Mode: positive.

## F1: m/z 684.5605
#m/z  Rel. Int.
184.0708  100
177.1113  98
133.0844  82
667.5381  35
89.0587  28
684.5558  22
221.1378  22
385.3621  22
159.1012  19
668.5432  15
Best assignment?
Fragments with one fitting formula: 159.1012 C8H15O3+. Eluted at 10.0 min.

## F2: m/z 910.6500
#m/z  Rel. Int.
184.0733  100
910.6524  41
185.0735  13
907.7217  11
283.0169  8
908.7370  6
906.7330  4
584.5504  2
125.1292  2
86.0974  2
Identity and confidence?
Tentative composition C49H94NNaO10P+. Another ion of the same compound would help confirm this. Confidence 0.72. Eluted at 9.8 min.

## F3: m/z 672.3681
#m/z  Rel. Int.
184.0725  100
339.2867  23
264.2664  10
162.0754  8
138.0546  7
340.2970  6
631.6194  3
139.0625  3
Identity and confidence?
Fragments with one fitting formula: 162.0754 C6H12NO4+, 138.0546 C7H8NO2+. Eluted at 6.6 min.

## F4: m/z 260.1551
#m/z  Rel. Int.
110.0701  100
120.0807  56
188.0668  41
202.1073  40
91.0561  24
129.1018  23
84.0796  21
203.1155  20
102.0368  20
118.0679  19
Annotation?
Fragments with one fitting formula: 129.1018 C6H13N2O+. Eluted at 3.0 min.

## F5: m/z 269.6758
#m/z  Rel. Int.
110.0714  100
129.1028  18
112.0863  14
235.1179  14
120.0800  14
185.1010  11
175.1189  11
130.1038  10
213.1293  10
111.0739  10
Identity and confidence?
Not annotated. Eluted at 3.0 min.

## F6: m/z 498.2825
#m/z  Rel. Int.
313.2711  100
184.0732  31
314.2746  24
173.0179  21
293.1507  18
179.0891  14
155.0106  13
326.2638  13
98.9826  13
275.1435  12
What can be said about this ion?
The ion is C22H45NO9P+. This scan alone may not settle the call. Eluted at 6.6 min.

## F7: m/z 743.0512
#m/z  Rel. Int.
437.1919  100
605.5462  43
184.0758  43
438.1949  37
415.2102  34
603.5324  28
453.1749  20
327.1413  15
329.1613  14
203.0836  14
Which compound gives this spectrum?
No annotation. Eluted at 6.1 min.

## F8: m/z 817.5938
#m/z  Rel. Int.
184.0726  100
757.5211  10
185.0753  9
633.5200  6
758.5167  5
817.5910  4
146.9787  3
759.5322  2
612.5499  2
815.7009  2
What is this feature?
Tentatively the lipid PC O-40:8 (C48H82NO7P, [M+H]+). What was isolated is the M+1 isotope of that ion. Confidence 0.53. Eluted at 11.4 min.

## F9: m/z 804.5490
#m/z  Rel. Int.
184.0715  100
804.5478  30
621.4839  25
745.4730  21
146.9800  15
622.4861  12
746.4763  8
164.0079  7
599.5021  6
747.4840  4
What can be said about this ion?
The ion is C46H79NO8P+. Eluted at 12.6 min.

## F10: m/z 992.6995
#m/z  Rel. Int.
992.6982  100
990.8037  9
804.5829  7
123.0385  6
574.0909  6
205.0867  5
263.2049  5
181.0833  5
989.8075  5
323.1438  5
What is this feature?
Tentative composition C54H99NNaO13+. Another ion of the same compound would help confirm this. Eluted at 12.8 min.

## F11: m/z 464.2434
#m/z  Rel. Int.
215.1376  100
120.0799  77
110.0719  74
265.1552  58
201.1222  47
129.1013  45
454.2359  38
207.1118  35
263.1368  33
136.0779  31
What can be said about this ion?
Unknown. Eluted at 3.2 min.

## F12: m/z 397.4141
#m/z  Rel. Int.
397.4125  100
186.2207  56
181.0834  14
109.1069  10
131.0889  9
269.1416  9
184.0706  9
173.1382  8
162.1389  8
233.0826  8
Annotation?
Tentative composition C25H53N2O+. Eluted at 10.6 min.

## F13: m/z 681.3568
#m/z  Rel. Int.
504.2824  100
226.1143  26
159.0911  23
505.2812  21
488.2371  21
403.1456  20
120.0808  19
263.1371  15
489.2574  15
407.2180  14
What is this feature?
Fragments with one fitting formula: 159.0911 C10H11N2+, 120.0808 C8H10N+. Eluted at 4.7 min.

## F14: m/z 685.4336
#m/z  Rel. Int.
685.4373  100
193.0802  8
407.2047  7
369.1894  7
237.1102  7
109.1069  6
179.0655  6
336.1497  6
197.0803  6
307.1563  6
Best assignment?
Tentative composition C42H63NaO4P+. Another ion of the same compound would help confirm this. Eluted at 12.0 min.

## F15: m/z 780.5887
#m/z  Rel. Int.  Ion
184.0735  100
361.2688  27
389.3062  26  C28H39N+•
387.2856  20
337.2764  17  C24H35N+•
95.0821  13
339.2991  11
420.3152  10
641.6099  9
185.0758  8
Annotation?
Tentative composition C45H83NO7P+. Likely class: Glycerophospholipids. Confidence 0.71. Eluted at 6.6 min.

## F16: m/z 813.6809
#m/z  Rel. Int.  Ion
184.0722  100
207.9972  18
811.6016  11
627.5275  10
810.6015  9
146.9809  8
757.5073  7
185.0765  6
628.5344  6
264.2674  6  C18H34N+
Identity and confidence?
C47H94N2O6P+; most likely C47H93N2O6P as [M+H]+. No structure assigned. Likely class: Sphingolipids. Confidence 0.89. Eluted at 11.0 min.

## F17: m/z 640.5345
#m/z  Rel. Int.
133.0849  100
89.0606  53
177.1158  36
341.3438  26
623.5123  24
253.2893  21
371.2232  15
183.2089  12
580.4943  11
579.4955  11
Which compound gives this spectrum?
[M+NH4]+ of C34H70O9; a weak lead is CCCCCCCCCCCCCCCCCCOCCOCCOCCOCCOCCOCCOCCOCCO or something close to it. Eluted at 10.0 min.

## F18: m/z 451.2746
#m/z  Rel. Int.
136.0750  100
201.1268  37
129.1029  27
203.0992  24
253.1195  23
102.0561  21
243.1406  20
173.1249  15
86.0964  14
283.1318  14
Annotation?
Fragments with one fitting formula: 136.0750 C8H10NO+, 86.0964 C5H12N+. Eluted at 2.9 min.

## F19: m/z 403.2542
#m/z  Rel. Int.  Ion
86.0970  100  C5H12N+
143.1168  69  C7H15N2O+
129.1029  59
120.0803  52  C8H10N+
136.0770  47
110.0725  44
173.1291  37
201.1199  32
217.0815  28  C8H13N2O5+
113.0697  27  C5H9N2O+
Which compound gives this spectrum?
C18H35N4O6+; most likely C18H34N4O6 as [M+H]+. No structure assigned. This scan alone may not settle the call. Confidence 0.90. Eluted at 3.3 min.

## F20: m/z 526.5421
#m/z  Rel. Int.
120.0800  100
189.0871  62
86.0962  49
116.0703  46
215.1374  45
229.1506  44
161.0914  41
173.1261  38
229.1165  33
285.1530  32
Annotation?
Fragments with one fitting formula: 161.0914 C6H13N2O3+, 120.0800 C8H10N+, 116.0703 C5H10NO2+, 86.0962 C5H12N+. Eluted at 3.8 min.

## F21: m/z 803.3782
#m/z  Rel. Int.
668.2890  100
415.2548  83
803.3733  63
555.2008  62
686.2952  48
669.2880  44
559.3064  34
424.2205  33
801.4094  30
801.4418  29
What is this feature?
Not annotated. Eluted at 3.2 min.

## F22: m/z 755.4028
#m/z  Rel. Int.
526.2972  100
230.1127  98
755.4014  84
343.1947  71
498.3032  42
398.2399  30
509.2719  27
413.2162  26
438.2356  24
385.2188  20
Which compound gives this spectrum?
No confident match or formula. Eluted at 3.1 min.

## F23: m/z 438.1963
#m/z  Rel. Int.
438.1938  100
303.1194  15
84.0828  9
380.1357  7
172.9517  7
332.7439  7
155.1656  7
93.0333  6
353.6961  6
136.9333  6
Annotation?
Fragments with one fitting formula: 93.0333 C6H5O+. Eluted at 6.1 min.

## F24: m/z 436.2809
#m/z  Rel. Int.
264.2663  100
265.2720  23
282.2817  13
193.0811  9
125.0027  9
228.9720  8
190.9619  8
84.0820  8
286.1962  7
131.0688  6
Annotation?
Tentative composition C21H43NO6P+. Eluted at 6.6 min.

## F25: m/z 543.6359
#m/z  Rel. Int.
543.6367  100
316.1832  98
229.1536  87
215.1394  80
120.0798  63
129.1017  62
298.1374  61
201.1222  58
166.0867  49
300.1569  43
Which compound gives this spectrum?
Fragments with one fitting formula: 129.1017 C6H13N2O+. Eluted at 3.8 min.

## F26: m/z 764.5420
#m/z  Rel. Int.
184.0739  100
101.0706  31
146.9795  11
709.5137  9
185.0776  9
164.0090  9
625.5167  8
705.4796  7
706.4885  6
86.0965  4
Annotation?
Tentative composition C40H79NO10P+. Eluted at 13.1 min.

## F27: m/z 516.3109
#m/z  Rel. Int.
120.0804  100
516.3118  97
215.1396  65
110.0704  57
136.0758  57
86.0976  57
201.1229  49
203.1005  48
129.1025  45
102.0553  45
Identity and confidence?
Fragments with one fitting formula: 136.0758 C8H10NO+, 120.0804 C8H10N+. Eluted at 3.3 min.

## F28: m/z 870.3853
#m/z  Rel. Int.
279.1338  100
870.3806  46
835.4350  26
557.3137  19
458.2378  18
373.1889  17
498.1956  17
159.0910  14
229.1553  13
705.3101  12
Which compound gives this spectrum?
Fragments with one fitting formula: 159.0910 C10H11N2+. Eluted at 4.2 min.

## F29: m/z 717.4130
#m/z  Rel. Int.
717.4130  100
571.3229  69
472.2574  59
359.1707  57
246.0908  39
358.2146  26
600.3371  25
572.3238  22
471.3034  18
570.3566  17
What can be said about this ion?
Unknown. Eluted at 4.5 min.

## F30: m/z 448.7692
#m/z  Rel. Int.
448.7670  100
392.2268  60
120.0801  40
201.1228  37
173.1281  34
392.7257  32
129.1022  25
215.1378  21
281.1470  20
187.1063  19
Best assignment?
Fragments with one fitting formula: 173.1281 C8H17N2O2+, 129.1022 C6H13N2O+, 120.0801 C8H10N+. Eluted at 3.5 min.

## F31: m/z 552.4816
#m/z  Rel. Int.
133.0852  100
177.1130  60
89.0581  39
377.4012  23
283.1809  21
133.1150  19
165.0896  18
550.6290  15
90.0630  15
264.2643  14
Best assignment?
C30H66NO7+; most likely C30H62O7 as [M+NH4]+. No structure assigned. Eluted at 10.1 min.

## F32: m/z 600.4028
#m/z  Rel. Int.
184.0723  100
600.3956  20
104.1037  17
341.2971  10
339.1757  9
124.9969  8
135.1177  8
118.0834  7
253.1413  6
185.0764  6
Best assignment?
C32H59NO7P+; most likely C32H58NO7P as [M+H]+. No structure assigned. This scan alone may not settle the call. Confidence 0.78. Eluted at 7.6 min.

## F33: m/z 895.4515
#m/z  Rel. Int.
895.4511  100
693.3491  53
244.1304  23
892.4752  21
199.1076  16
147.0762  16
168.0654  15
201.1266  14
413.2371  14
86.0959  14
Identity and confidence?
Fragments with one fitting formula: 168.0654 C8H10NO3+, 147.0762 C5H11N2O3+, 86.0959 C5H12N+. Eluted at 3.2 min.

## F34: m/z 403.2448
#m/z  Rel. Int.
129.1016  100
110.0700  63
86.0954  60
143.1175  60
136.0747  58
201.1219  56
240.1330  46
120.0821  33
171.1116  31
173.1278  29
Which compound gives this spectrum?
Fragments with one fitting formula: 173.1278 C8H17N2O2+, 143.1175 C7H15N2O+, 129.1016 C6H13N2O+. Eluted at 3.1 min.

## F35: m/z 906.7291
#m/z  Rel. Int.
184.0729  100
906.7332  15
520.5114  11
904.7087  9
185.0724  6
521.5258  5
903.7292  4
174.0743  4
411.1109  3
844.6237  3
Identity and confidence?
Tentatively the lipid PC O-46:5 (C54H100NO7P, [M+H]+). Confidence 0.58. Eluted at 11.5 min.

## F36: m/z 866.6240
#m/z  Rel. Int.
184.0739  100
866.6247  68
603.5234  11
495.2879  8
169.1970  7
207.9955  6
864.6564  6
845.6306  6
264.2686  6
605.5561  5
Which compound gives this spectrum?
Tentative composition C49H89NO9P+. Eluted at 9.8 min.

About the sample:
Sample origin: Homo sapiens
Instrument: maXis
Sample: method: Bruker maXis Impact II, C18 reversed-phase LC-MS/MS; extract: ethyl acetate and methanol; material: sputum; clinical group: cystic fibrosis
Project: Longitudinal CF Sputum Samples
